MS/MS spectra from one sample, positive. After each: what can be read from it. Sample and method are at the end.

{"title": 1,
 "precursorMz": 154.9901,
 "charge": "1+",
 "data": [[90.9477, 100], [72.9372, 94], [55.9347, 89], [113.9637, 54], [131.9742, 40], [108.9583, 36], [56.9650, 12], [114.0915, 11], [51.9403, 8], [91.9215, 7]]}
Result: Likely inorganic or metal-containing ion. Estimated probability 0.80. Retention 672 s.

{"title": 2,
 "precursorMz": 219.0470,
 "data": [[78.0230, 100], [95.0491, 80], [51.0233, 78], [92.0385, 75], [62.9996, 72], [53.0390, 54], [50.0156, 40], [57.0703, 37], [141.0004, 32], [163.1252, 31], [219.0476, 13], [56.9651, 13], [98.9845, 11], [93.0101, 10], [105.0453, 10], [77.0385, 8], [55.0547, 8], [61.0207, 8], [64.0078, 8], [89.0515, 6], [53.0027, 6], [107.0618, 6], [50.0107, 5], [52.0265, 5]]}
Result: Composition C12H11O2S+; not identified further. This scan alone may not settle the call. Retention 673 s.

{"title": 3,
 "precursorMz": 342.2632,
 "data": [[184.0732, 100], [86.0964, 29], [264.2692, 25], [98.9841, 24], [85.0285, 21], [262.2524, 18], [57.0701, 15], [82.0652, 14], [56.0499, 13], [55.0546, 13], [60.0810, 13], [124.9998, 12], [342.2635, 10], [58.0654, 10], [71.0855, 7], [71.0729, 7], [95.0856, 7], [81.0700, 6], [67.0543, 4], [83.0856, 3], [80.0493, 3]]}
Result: Low-mass fragments fit 95.0856 C7H11+, 86.0964 C5H12N+, 85.0285 C4H5O2+, 82.0652 C5H8N+, 81.0700 C6H9+, 71.0855 C5H11+, 60.0810 C3H10N+, 58.0654 C3H8N+, 57.0701 C4H9+, 56.0499 C3H6N+, 55.0546 C4H7+. Retention 674 s.

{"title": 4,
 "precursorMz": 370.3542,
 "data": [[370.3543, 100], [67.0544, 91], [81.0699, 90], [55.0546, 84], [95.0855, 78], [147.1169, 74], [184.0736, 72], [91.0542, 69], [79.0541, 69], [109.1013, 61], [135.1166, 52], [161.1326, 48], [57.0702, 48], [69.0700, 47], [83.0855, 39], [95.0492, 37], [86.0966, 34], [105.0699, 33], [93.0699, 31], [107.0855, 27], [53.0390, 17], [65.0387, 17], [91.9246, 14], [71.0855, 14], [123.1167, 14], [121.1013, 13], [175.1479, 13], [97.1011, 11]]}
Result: Low-mass fragments fit 161.1326 C12H17+, 147.1169 C11H15+, 135.1166 C10H15+, 123.1167 C9H15+, 121.1013 C9H13+, 109.1013 C8H13+, 107.0855 C8H11+, 105.0699 C8H9+, 97.1011 C7H13+, 95.0855 C7H11+, 95.0492 C6H7O+, 93.0699 C7H9+, 91.0542 C7H7+, 86.0966 C5H12N+, 83.0855 C6H11+, 81.0699 C6H9+, 79.0541 C6H7+, 71.0855 C5H11+, 69.0700 C5H9+, 67.0544 C5H7+, 65.0387 C5H5+, 57.0702 C4H9+, 55.0546 C4H7+, 53.0390 C4H5+. Retention 674 s.

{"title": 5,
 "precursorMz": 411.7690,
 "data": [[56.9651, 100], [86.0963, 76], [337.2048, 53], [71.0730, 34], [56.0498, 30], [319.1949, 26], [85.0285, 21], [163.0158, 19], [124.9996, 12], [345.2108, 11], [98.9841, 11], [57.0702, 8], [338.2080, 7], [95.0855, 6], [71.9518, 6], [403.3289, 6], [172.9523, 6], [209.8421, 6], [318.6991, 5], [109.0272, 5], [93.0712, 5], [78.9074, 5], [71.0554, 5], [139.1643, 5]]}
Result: Low-mass fragments fit 95.0855 C7H11+, 86.0963 C5H12N+, 85.0285 C4H5O2+, 57.0702 C4H9+, 56.0498 C3H6N+. Retention 675 s.

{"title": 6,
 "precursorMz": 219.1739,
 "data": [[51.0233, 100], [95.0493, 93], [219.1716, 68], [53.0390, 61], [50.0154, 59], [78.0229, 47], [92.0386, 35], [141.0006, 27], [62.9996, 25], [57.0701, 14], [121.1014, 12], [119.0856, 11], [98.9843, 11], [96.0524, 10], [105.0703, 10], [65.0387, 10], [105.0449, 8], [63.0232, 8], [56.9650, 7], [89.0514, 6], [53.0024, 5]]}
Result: C15H23O+; most likely C15H22O as [M+H]+. No structure assigned. Estimated probability 0.79. Retention 675 s.
Fragment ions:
  m/z 50.0154 C4H2+•
  m/z 51.0233 C4H3+
  m/z 53.0024 C3HO+
  m/z 53.0390 C4H5+
  m/z 57.0701 C4H9+
  m/z 63.0232 C5H3+
  m/z 65.0387 C5H5+
  m/z 95.0493 C6H7O+
  m/z 105.0703 C8H9+
  m/z 119.0856 C9H11+
  m/z 121.1014 C9H13+ (C6H10O lost)

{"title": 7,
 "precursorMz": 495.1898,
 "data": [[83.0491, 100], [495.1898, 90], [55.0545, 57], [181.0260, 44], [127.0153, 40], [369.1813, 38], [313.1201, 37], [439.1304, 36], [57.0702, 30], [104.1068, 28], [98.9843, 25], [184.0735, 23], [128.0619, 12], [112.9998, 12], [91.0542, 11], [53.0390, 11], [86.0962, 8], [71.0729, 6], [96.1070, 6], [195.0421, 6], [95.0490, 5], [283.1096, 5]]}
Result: Likely metal adduct ion. Estimated probability 0.71. Retention 677 s.

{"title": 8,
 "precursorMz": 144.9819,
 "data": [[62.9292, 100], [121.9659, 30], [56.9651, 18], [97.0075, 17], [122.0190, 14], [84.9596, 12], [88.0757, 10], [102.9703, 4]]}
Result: Likely inorganic or metal-containing ion. This scan alone may not settle the call. Estimated probability 0.78. Retention 678 s.

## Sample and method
Species: Homo sapiens
MS platform: Q Exactive
Run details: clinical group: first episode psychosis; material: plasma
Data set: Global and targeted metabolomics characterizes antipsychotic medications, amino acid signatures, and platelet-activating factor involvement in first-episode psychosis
